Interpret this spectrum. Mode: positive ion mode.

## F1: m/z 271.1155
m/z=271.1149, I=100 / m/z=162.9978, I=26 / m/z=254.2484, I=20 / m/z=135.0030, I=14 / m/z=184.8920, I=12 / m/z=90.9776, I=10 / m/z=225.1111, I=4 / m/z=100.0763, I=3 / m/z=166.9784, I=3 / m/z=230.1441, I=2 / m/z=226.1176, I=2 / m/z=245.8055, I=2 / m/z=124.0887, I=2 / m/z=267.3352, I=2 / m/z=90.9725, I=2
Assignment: Losses from the precursor: CH2O2 to 225.1111. Retention time: 404 s.

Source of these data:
Species: Zea mays with Bacillus subtilis
Acquired on: Q-Exactive
Study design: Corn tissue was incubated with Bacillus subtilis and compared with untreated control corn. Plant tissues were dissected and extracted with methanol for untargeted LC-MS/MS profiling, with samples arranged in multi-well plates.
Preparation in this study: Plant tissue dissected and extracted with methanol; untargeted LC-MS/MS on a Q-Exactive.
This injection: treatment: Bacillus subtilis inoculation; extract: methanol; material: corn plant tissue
Data set: Corn-Bacillus Interaction V
